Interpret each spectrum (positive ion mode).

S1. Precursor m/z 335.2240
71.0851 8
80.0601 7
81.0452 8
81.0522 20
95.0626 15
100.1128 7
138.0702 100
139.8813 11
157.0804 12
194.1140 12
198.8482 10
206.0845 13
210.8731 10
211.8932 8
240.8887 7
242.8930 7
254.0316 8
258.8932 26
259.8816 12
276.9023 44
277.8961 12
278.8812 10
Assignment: Low-mass fragments fit 100.1128 C6H14N+, 81.0452 C4H5N2+. RT = 184 s

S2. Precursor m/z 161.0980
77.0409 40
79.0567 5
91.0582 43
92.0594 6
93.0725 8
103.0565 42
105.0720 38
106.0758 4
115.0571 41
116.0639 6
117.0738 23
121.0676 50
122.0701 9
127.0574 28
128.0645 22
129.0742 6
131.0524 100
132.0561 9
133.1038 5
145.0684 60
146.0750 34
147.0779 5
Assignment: Best ion formula, uncertain: C11H13O+. This scan alone may not settle the call. Some main peaks are unassigned, so the spectrum may be mixed. RT = 164 s

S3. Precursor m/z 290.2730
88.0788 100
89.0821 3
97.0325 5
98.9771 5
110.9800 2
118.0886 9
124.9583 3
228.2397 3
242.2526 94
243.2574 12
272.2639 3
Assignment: Best ion formula, uncertain: C16H36NO3+. Some main peaks are unassigned, so the spectrum may be mixed. RT = 43 s

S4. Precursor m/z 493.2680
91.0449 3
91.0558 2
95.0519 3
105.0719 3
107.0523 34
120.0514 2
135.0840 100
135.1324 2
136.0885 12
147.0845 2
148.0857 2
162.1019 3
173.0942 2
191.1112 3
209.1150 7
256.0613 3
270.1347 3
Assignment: Best ion formula, uncertain: C28H37N4O2S+. This scan alone may not settle the call. Estimated probability 0.75. RT = 253 s.
Annotated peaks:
- 135.0840 C6H15OS+

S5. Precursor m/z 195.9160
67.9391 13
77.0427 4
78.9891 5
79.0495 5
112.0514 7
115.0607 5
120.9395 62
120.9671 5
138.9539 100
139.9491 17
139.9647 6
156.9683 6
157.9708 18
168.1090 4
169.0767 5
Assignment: Reads as inorganic or metal-containing ion. Estimated probability 0.80. RT = 278 s

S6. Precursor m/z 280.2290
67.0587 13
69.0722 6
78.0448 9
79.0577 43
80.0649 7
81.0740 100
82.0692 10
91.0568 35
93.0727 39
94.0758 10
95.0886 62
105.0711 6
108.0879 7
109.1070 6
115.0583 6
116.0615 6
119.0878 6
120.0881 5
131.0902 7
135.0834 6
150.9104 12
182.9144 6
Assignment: The ion is C17H30NO2+. This scan alone may not settle the call. Some main peaks are unassigned, so the spectrum may be mixed. RT = 317 s

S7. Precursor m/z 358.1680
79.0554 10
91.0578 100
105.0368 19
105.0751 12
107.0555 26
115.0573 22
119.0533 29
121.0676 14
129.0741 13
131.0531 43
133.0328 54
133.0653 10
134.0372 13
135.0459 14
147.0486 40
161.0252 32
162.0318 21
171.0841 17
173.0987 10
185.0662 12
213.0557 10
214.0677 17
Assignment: The ion is C20H24NO5+. Some main peaks are unassigned, so the spectrum may be mixed. RT = 142 s

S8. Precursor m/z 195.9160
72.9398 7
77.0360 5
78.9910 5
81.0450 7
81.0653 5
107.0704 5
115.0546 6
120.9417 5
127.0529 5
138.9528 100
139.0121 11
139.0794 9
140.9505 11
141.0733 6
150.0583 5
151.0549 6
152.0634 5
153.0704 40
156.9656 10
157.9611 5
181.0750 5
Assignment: Reads as inorganic or metal-containing ion. This scan alone may not settle the call. Estimated probability 0.78. RT = 210 s

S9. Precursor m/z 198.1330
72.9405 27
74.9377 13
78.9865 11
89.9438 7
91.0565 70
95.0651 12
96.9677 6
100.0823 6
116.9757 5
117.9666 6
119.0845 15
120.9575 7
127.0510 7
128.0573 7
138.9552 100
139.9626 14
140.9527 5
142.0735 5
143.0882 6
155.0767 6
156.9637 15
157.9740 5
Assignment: Best ion formula, uncertain: C11H20NS+. This scan alone may not settle the call. Some main peaks are unassigned, so the spectrum may be mixed. RT = 130 s

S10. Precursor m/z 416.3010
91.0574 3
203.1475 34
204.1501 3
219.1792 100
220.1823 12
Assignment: Candidate ion formulas, none certain: C26H42NOS+ (score 0.15, explains 55%). RT = 132 s

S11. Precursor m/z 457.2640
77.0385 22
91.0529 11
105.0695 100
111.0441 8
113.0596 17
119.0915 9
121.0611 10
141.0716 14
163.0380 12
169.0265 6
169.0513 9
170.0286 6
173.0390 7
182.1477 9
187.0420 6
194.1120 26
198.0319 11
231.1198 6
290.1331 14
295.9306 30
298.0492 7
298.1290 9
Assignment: Low-mass fragments fit 141.0716 C11H9+, 77.0385 C6H5+. RT = 323 s

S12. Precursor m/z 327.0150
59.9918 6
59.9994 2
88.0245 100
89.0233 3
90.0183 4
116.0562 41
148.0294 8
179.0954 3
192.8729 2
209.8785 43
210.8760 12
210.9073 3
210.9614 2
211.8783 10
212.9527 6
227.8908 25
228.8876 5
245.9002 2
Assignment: Reads as inorganic or metal-containing ion. This scan alone may not settle the call. Estimated probability 0.78. RT = 253 s

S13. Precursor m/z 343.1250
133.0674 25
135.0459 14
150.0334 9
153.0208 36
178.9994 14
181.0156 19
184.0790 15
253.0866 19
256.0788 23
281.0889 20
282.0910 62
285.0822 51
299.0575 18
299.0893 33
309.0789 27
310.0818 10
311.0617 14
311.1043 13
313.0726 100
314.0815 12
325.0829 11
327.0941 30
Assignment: Reads as metal adduct ion. Estimated probability 0.62. RT = 159 s

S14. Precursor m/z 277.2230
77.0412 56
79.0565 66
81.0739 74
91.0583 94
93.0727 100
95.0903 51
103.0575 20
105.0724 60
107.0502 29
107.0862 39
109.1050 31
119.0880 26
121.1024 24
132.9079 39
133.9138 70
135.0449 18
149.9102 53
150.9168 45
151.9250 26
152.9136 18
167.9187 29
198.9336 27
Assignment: Unknown. RT = 111 s

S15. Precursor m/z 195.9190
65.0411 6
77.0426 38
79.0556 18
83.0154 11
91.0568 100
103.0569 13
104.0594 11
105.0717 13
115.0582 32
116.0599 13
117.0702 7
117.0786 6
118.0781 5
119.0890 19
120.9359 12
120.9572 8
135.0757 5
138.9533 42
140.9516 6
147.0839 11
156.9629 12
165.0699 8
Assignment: Reads as inorganic or metal-containing ion. This scan alone may not settle the call. Estimated probability 0.78. RT = 129 s

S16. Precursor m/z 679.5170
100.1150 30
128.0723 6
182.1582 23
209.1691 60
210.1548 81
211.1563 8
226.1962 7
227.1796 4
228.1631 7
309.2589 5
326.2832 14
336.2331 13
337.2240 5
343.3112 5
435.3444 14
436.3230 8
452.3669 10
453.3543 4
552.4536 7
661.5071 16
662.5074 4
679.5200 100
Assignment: The ion is C36H67N6O6+. RT = 57 s

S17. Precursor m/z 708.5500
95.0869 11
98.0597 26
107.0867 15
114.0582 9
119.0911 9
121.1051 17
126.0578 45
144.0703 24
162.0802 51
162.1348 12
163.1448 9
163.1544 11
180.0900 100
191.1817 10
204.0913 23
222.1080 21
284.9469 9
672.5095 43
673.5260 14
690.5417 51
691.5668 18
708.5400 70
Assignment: Best ion formula, uncertain: C41H74NO8+. This scan alone may not settle the call. Some main peaks are unassigned, so the spectrum may be mixed. RT = 208 s

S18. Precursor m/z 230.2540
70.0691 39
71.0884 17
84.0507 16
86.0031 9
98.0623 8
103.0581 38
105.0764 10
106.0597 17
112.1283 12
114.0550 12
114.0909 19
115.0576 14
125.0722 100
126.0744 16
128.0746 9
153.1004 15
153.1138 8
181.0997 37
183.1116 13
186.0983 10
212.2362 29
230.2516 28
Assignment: Unknown. RT = 66 s

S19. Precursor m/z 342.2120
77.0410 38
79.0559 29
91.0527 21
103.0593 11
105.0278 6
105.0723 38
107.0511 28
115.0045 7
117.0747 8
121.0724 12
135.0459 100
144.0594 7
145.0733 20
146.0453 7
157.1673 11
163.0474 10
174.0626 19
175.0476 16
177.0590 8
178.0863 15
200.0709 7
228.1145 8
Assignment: Best ion formula, uncertain: C18H32NO3S+. This scan alone may not settle the call. RT = 309 s

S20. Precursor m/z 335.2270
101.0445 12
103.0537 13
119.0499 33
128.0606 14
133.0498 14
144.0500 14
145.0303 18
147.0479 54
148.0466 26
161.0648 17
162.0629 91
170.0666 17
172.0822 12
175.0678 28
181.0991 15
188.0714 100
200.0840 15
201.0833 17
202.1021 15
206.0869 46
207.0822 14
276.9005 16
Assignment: Not annotated. RT = 140 s

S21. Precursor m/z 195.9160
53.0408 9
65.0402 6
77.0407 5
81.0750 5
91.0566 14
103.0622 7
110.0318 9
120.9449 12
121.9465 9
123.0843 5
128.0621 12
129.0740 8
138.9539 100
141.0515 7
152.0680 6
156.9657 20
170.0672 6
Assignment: Reads as inorganic or metal-containing ion. This scan alone may not settle the call. Estimated probability 0.78. RT = 109 s

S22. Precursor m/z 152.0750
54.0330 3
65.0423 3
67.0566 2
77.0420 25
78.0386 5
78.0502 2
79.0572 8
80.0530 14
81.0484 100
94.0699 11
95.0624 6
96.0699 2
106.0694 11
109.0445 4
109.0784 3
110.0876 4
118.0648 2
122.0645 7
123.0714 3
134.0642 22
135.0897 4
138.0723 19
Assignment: Losses from the precursor: H2O to 134.0642, CH2O2 to 106.0694, C2H5NO2 to 77.0420. RT = 39 s

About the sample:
Species: Bacillus velezensis and Gaeumannomyces graminis
Instrument: Xevo G2 Q-Tof
Preparation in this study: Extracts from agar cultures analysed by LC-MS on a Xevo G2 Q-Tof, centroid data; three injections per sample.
Sample: setting: co-culture zone, pathogen side; treatment: co-culture with G. graminis
Dataset: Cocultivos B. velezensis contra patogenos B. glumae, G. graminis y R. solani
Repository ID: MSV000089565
